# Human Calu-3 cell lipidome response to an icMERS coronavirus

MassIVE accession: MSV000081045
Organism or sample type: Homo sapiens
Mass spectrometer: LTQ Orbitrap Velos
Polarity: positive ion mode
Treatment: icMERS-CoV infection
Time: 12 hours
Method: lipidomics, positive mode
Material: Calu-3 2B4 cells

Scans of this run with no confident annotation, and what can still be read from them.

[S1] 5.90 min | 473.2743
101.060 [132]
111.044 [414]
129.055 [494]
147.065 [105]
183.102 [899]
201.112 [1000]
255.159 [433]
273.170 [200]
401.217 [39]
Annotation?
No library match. Formula candidates: C24H41O9+, score 0.90. Under C24H41O9+: fragments: 273.170 C14H25O5+, 255.159 C14H23O4+, 201.112 C10H17O4+, 183.102 C10H15O3+, 147.065 C6H11O4+, 129.055 C6H9O3+, 111.044 C6H7O2+, 101.060 C5H9O2+.

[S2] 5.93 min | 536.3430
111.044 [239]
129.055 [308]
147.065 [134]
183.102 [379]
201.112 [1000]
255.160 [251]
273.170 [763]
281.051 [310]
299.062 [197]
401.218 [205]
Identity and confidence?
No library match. No formula scored well. Small ions: 147.065 C6H11O4+, 129.055 C6H9O3+, 111.044 C6H7O2+.

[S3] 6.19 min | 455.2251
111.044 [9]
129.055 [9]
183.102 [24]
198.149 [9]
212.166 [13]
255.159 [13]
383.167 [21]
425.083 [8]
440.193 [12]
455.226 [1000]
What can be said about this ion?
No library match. No formula scored well. Small ions: 129.055 C6H9O3+, 111.044 C6H7O2+.

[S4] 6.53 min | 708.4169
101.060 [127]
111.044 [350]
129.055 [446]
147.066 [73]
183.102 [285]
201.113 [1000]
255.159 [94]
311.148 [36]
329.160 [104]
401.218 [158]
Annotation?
Likely formula C34H58O14 ([M+NH4]+, ion C34H62NO14+).
Ranked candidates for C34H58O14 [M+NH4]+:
O=C(CCCCC(=O)OCCCCOC(=O)CCCCC(=O)OCCCCOC(=O)CCCCC(=O)OCCCCO)OCCCCO (in silico) (0.14)
something else (0.86)
Assigned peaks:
401.218 C20H33O8+
329.160 C16H25O7+
255.159 C14H23O4+
201.113 C10H17O4+
183.102 C10H15O3+
147.066 C6H11O4+
129.055 C6H9O3+
111.044 C6H7O2+
101.060 C5H9O2+

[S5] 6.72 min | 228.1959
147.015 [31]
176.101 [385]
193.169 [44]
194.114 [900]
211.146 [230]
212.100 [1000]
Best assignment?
Best ion formula, uncertain: C13H26NO2+. Much of the strong signal is not assigned to this ion.

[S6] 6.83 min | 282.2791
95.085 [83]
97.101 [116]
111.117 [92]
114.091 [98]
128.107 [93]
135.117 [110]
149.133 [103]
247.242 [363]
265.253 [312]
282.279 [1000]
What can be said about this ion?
A weak lead: FA 18:1 amide, C18H35NO, [M+H]+.
Assigned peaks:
282.279 C18H36NO+ (precursor)
265.253 C18H33O+ (NH3 lost)
247.242 C18H31+ (H2O + NH3 lost)
149.133 C11H17+
135.117 C10H15+
128.107 C7H14NO+
114.091 C6H12NO+
111.117 C8H15+
97.101 C7H13+
95.085 C7H11+

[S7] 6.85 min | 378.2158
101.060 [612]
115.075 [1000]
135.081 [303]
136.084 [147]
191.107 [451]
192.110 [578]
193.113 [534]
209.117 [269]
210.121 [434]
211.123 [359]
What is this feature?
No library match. No formula scored well. Small ions: 135.081 C9H11O+, 115.075 C6H11O2+, 101.060 C5H9O2+.

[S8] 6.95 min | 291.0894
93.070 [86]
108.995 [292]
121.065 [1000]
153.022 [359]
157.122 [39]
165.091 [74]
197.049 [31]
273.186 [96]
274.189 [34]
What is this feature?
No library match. Formula candidates: C12H19O6S+, score 0.75; C14H16N2O3P+, score 0.25. Top candidate: [M+H]+ of C12H18O6S. Under C12H19O6S+: peaks explained: 165.091 C10H13O2+, 153.022 C4H9O4S+, 121.065 C8H9O+, 108.995 C2H5O3S+, 93.070 C7H9+.

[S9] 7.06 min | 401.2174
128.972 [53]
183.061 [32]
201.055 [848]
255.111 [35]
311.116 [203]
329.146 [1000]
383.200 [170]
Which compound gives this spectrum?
The ion is C20H33O8+. A better scan would help confirm this. Much of the strong signal is not assigned to this ion.

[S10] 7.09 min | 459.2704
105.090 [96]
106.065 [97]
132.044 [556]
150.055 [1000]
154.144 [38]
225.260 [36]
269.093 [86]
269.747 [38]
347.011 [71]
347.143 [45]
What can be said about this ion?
Best ion formula, uncertain: C22H39N2O8+. This ion alone may not settle the call.
Assigned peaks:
150.055 C8H8NO2+
132.044 C8H6NO+
106.065 C7H8N+
105.090 C5H13O2+

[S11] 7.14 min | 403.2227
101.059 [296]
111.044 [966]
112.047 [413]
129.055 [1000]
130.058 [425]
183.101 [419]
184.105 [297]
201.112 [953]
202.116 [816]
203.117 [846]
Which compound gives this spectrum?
Probably not a sample metabolite as such: magnesium adduct ion, MgC16H35N4O4S+.

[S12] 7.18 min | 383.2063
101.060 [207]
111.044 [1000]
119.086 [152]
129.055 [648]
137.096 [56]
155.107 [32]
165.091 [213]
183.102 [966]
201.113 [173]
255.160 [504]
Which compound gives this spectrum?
Best ion formula, uncertain: C20H31O7+.
Assigned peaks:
255.160 C14H23O4+
201.113 C10H17O4+
183.102 C10H15O3+
165.091 C10H13O2+
137.096 C9H13O+
129.055 C6H9O3+
119.086 C9H11+
111.044 C6H7O2+
101.060 C5H9O2+

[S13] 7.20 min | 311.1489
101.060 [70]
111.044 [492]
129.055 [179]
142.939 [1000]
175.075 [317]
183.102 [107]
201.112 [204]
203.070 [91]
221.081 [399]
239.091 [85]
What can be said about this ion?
Best ion formula, uncertain: C16H23O6+.
Assigned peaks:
239.091 C12H15O5+ (C4H8O lost)
221.081 C12H13O4+ (C4H10O2 lost)
201.112 C10H17O4+
183.102 C10H15O3+
175.075 C11H11O2+
129.055 C6H9O3+
111.044 C6H7O2+
101.060 C5H9O2+

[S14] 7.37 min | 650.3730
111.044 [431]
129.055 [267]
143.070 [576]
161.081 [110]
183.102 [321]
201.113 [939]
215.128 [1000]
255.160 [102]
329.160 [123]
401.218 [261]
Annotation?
Likely formula C31H52O13 ([M+NH4]+, ion C31H56NO13+).
Assigned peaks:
401.218 C20H33O8+
329.160 C16H25O7+
255.160 C14H23O4+
215.128 C11H19O4+
201.113 C10H17O4+
183.102 C10H15O3+
161.081 C7H13O4+
143.070 C7H11O3+
129.055 C6H9O3+
111.044 C6H7O2+

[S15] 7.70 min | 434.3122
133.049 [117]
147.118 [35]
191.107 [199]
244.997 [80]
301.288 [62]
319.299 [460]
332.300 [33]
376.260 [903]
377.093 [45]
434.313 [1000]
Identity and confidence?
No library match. No formula scored well.
